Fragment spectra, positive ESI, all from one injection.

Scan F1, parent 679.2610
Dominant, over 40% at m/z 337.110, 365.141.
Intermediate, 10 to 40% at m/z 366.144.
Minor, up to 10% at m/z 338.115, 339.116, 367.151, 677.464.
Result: Formula candidates: C33H43O15+, score 0.39. Elutes at 9.2 min.

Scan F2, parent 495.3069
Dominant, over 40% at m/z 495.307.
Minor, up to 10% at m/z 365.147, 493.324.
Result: Ion formula C29H45NaO3P+; adduct and structure open. This ion alone may not settle the call. Elutes at 9.3 min.

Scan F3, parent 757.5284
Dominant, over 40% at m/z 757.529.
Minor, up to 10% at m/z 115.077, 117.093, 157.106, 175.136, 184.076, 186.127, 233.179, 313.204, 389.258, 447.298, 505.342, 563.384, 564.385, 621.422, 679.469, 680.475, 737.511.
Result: Ion formula probably C42H75N2NaO6P+. This ion alone may not settle the call. Elutes at 9.5 min.
Peak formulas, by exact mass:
- 757.529 = C42H75N2NaO6P+ (precursor)
- 186.127 = C11H17NNa+
- 117.093 = C6H13O2+
- 115.077 = C6H11O2+

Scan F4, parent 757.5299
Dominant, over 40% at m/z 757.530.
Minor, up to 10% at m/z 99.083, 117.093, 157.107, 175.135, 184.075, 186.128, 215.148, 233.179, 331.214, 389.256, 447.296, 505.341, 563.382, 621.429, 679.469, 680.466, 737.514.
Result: Ion formula probably C42H75N2NaO6P+. This ion alone may not settle the call. Elutes at 9.4 min.
Peak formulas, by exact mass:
- 757.530 = C42H75N2NaO6P+ (precursor)
- 447.296 = C20H45N2NaO5P+
- 175.135 = C9H19O3+
- 117.093 = C6H13O2+
- 99.083 = C6H11O+

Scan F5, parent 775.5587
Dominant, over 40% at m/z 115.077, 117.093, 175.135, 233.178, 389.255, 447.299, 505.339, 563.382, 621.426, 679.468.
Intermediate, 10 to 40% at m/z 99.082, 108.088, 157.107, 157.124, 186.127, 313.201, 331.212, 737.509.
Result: No confident match or formula. Elutes at 9.7 min.

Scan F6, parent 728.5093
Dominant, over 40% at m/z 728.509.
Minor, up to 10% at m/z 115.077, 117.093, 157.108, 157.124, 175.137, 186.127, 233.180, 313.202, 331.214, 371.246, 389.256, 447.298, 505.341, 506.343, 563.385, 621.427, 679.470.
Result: Formula candidates: C43H70NO8+, score 0.17. Elutes at 9.2 min.

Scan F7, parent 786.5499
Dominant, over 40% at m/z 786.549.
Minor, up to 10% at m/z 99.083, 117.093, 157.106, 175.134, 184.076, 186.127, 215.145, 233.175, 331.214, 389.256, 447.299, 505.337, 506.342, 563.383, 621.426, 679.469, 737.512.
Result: Ion formula probably C44H78NNaO7P+. This ion alone may not settle the call. Elutes at 9.6 min.
Peak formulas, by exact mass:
- 786.549 = C44H78NNaO7P+ (precursor)
- 233.175 = C12H25O4+
- 186.127 = C11H17NNa+
- 175.134 = C9H19O3+
- 117.093 = C6H13O2+

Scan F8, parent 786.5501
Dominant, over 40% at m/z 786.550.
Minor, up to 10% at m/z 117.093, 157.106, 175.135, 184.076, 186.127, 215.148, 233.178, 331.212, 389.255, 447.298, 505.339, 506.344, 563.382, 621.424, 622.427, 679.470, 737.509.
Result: Ion formula probably C44H78NNaO7P+. This ion alone may not settle the call. Elutes at 9.7 min.
Peak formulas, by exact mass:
- 786.550 = C44H78NNaO7P+ (precursor)
- 233.178 = C12H25O4+
- 175.135 = C9H19O3+
- 117.093 = C6H13O2+

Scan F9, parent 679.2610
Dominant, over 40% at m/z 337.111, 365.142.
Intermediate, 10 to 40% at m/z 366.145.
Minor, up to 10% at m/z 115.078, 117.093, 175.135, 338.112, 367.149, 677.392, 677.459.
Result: Formula candidates: C33H43O15+, score 0.36. Elutes at 9.1 min.

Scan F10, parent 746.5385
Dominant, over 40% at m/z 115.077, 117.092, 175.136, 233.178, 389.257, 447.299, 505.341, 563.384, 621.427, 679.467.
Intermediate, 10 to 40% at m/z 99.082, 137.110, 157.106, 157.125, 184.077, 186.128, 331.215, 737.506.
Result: Fragments with one fitting formula: 137.110 C8H13N2+. Formula candidates: C40H76NO11+, score 0.23; C47H72NO6+, score 0.12. Elutes at 9.4 min.

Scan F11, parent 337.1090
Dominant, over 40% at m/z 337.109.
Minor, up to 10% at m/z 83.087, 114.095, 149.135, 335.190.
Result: Ion formula probably C18H18NaO5+. This scan alone may not settle the call. Elutes at 9.6 min.

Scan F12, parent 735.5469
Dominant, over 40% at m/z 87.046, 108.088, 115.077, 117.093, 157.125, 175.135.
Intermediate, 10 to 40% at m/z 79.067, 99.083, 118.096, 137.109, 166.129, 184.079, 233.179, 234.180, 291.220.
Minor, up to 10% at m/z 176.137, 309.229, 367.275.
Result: Ion formula probably C42H76N2O6P+. This scan alone may not settle the call. Elutes at 9.5 min.
Peak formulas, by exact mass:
- 184.079 = C12H10NO+
- 175.135 = C9H19O3+
- 157.125 = C9H17O2+
- 117.093 = C6H13O2+
- 115.077 = C6H11O2+
- 99.083 = C6H11O+
- 87.046 = C4H7O2+

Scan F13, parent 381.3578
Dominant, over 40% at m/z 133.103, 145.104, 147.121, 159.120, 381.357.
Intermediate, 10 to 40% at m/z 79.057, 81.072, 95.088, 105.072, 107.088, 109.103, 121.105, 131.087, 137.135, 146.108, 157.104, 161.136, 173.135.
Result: Fragments with one fitting formula: 137.135 C10H17+, 109.103 C8H13+, 107.088 C8H11+, 95.088 C7H11+, 81.072 C6H9+, 79.057 C6H7+. Elutes at 9.0 min.

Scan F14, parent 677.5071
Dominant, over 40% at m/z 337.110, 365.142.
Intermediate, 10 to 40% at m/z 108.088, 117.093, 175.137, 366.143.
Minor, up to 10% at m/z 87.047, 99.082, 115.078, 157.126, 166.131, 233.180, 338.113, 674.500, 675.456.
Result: Ion formula probably C37H70N2NaO7+. This scan alone may not settle the call. Elutes at 9.1 min.

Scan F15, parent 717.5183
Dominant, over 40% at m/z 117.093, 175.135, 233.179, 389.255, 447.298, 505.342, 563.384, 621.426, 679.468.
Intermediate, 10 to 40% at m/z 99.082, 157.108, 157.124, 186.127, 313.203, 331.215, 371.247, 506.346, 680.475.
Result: No confident match or formula. Elutes at 9.2 min.

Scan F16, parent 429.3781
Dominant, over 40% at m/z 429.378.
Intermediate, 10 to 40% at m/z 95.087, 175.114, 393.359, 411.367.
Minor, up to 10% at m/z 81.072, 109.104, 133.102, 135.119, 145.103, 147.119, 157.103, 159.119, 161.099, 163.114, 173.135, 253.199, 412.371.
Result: Tentatively CCC(CCC(C)C1CCC2C3C(=O)C=C4CC(O)CCC4(C)C3CCC12C)C(C)C or a related isomer (C29H48O2, [M+H]+). Class: Steroids and steroid derivatives. Elutes at 9.4 min.
Peak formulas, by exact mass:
- 429.378 = C29H49O2+ (precursor)
- 411.367 = C29H47O+
- 393.359 = C29H45+
- 175.114 = C12H15O+
- 173.135 = C13H17+
- 163.114 = C11H15O+
- 161.099 = C11H13O+
- 159.119 = C12H15+
- 157.103 = C12H13+
- 147.119 = C11H15+
- 145.103 = C11H13+
- 135.119 = C10H15+
- 133.102 = C10H13+
- 109.104 = C8H13+
- 95.087 = C7H11+
- 81.072 = C6H9+
Candidates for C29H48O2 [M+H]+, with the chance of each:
- CCC(CCC(C)C1CCC2C3C(=O)C=C4CC(O)CCC4(C)C3CCC12C)C(C)C (0.24)
- 6alpha-hydroxystigmast-4-en-3-one, CCC(CCC(C)C1CCC2C3CC(O)C4=CC(=O)CCC4(C)C3CCC12C)C(C)C (0.10)
- CCC(CCC(C)C1CCC2C3C(C=O)=C4CC(O)CCC4(C)C3CCC12C)C(C)C (0.05)
- none of these (0.61)

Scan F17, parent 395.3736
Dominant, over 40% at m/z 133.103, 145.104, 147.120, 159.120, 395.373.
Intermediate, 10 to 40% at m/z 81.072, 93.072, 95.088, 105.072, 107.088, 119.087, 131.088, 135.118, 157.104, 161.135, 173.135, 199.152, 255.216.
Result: Fragments with one fitting formula: 107.088 C8H11+, 95.088 C7H11+, 93.072 C7H9+. Elutes at 9.2 min.

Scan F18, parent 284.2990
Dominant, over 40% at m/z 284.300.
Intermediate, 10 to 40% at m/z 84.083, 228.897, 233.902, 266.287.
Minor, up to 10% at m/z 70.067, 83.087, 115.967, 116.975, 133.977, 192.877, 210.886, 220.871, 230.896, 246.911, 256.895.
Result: Likely inorganic or metal-containing ion. This scan alone may not settle the call. Elutes at 9.3 min.

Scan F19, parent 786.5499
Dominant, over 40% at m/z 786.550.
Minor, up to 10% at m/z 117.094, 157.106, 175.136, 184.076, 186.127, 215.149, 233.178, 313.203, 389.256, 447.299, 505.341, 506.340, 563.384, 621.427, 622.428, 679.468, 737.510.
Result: Ion formula probably C44H78NNaO7P+. This ion alone may not settle the call. Elutes at 9.6 min.
Peak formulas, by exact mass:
- 786.550 = C44H78NNaO7P+ (precursor)
- 233.178 = C12H25O4+
- 186.127 = C11H17NNa+
- 175.136 = C9H19O3+
- 117.094 = C6H13O2+

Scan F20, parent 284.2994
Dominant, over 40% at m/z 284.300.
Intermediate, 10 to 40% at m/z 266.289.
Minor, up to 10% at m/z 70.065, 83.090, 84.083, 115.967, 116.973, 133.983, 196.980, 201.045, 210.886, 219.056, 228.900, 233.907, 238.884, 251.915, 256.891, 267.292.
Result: Ion formula probably C18H38NO+. Elutes at 9.3 min.

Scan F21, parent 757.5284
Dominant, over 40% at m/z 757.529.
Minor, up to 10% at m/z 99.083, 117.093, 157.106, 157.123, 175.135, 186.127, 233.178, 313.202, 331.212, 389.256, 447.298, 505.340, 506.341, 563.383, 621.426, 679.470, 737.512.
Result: Ion formula probably C42H75N2NaO6P+. This ion alone may not settle the call. Elutes at 9.5 min.
Peak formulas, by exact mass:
- 757.529 = C42H75N2NaO6P+ (precursor)
- 186.127 = C11H17NNa+
- 175.135 = C9H19O3+
- 157.123 = C9H17O2+
- 117.093 = C6H13O2+
- 99.083 = C6H11O+

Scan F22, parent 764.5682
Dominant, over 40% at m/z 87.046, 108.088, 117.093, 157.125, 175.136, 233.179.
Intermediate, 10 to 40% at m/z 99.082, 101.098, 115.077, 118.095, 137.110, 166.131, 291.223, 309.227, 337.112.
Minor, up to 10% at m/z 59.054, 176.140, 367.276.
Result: A weak lead: PC O-36:6, C44H78NO7P, [M+H]+. This scan alone may not settle the call. Elutes at 9.6 min.
Peak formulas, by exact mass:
- 175.136 = C9H19O3+
- 157.125 = C9H17O2+
- 117.093 = C6H13O2+
- 115.077 = C6H11O2+
- 101.098 = C6H13O+
- 99.082 = C6H11O+
- 87.046 = C4H7O2+

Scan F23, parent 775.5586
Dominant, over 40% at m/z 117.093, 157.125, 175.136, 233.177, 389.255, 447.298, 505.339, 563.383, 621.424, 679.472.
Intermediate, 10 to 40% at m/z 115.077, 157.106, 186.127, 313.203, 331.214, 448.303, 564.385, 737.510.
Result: Unassigned. Elutes at 9.6 min.

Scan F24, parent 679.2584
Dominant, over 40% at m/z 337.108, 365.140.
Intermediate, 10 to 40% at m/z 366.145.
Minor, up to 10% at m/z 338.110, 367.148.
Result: Formula candidates: C33H43O15+, score 0.36; C31H44NaO15+, score 0.11. Elutes at 9.7 min.

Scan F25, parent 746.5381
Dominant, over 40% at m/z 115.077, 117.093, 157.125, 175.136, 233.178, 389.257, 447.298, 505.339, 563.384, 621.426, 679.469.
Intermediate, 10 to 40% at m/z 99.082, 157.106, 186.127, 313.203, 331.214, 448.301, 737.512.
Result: Fragments with one fitting formula: 157.125 C9H17O2+. Formula candidates: C40H76NO11+, score 0.15. Elutes at 9.5 min.

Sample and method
Organism or sample type: Homo sapiens
Mass spectrometer: maXis
Preparation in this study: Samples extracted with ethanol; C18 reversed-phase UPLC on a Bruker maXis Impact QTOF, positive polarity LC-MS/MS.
This injection: material: oral cavity swab; method: C18 RP-UPLC maXis Impact positive mode; clinical group: healthy late preterm infant
Repository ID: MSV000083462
